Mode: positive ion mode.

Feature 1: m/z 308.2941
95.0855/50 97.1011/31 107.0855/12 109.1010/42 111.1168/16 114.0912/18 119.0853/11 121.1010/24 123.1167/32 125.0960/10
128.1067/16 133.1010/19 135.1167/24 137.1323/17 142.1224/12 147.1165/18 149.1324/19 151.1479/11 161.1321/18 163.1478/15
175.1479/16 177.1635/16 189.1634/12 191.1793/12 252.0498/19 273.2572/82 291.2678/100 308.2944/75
A weak lead: FA 20:2 amide, C20H37NO, [M+H]+. Observed at 22.9 min.
Peak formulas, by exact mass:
- 95.0855 C7H11+
- 97.1011 C7H13+
- 107.0855 C8H11+
- 109.1010 C8H13+
- 111.1168 C8H15+
- 114.0912 C6H12NO+
- 119.0853 C9H11+
- 121.1010 C9H13+
- 123.1167 C9H15+
- 125.0960 C8H13O+
- 128.1067 C7H14NO+
- 133.1010 C10H13+
- 135.1167 C10H15+
- 137.1323 C10H17+
- 142.1224 C8H16NO+
- 147.1165 C11H15+
- 149.1324 C11H17+
- 151.1479 C11H19+
- 161.1321 C12H17+
- 163.1478 C12H19+
- 177.1635 C13H21+
- 191.1793 C14H23+
- 273.2572 C20H33+ loss of H2O + NH3
- 291.2678 C20H35O+ loss of NH3
- 308.2944 precursor

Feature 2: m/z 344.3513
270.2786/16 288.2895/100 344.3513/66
Ion formula probably C21H46NO2+. Observed at 21.8 min.
Peak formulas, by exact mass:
- 270.2786 C17H36NO+ loss of C4H10O
- 288.2895 C17H38NO2+ loss of C4H8
- 344.3513 precursor

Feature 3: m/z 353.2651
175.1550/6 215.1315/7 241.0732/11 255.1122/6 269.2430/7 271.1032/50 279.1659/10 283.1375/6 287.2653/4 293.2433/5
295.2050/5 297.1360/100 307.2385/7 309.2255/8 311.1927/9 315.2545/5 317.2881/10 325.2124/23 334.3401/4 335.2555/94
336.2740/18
Ion formula probably C19H38NaO4+. This ion alone may not settle the call. Much of the strong signal is not assigned to this ion. Observed at 22.2 min.

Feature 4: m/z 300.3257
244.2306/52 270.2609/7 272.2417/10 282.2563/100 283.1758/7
The ion is C19H42NO+. This scan alone may not settle the call. Much of the strong signal is not assigned to this ion. Observed at 22.1 min.

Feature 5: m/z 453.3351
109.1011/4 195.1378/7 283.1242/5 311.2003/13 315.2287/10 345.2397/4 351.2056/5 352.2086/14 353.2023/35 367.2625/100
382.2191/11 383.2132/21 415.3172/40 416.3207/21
Ion formula probably C30H45O3+. Observed at 23.1 min.

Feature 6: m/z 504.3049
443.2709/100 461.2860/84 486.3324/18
The ion is C23H48NNaO7P+. This scan alone may not settle the call. Much of the strong signal is not assigned to this ion. Observed at 22.0 min.

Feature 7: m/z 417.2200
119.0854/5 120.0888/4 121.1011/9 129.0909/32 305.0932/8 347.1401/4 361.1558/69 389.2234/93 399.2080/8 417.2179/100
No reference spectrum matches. Tentative formulas, best first: C23H33N2O3S+ (87% of fragment height). Fragments with one fitting formula: 121.1011 C9H13+, 119.0854 C9H11+. Observed at 22.2 min.

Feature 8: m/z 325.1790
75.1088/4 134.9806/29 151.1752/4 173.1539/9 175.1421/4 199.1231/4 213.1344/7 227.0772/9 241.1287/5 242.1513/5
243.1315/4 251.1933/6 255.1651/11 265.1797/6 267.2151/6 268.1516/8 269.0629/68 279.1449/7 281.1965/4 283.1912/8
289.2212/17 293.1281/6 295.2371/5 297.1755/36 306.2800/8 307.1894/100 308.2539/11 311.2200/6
Ion formula probably C21H25O3+. This scan alone may not settle the call. Much of the strong signal is not assigned to this ion. Observed at 22.5 min.

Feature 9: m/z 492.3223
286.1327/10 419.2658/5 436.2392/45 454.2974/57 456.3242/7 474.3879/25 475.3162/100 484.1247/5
Ion formula probably C28H47NO4P+. This ion alone may not settle the call. Much of the strong signal is not assigned to this ion. Observed at 22.8 min.

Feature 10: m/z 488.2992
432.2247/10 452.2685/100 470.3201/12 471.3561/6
Ion formula probably C28H42NO6+. This scan alone may not settle the call. Much of the strong signal is not assigned to this ion. Observed at 23.0 min.

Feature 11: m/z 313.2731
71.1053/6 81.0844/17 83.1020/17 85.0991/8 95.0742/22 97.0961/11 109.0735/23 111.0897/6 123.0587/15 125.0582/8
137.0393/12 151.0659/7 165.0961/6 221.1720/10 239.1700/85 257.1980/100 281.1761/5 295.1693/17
Ion formula probably C19H37O3+. This scan alone may not settle the call. Much of the strong signal is not assigned to this ion. Observed at 21.8 min.

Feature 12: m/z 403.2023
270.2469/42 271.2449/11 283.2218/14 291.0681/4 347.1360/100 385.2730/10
Ion formula probably C23H32O4P+. This scan alone may not settle the call. Much of the strong signal is not assigned to this ion. Observed at 22.8 min.

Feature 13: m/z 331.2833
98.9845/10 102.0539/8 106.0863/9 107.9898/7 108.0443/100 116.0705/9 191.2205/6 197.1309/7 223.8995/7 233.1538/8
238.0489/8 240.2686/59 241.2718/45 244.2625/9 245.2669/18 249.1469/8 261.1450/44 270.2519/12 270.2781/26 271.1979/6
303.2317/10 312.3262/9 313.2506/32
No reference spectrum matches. No formula scored well. Fragments with one fitting formula: 116.0705 C5H10NO2+, 106.0863 C4H12NO2+. Observed at 22.5 min.

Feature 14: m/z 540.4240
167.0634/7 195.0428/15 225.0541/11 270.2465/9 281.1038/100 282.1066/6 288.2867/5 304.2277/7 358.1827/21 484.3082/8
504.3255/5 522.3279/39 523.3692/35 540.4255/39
Ion formula probably C31H58NO6+. This scan alone may not settle the call. Observed at 22.0 min.

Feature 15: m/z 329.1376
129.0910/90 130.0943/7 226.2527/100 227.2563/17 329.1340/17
Ion formula probably C19H21O5+. This scan alone may not settle the call. Observed at 22.7 min.

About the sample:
Species: Homo sapiens
MS platform: LTQ Orbitrap Velos
Preparation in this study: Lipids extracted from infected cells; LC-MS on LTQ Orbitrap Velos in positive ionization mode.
Time: 60 h post-infection
Material: cells
Method: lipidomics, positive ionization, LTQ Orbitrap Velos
Dose: MOI 5
Strain: 2B4
Treatment: icSARS-CoV delta ORF6 mutant infection
Study: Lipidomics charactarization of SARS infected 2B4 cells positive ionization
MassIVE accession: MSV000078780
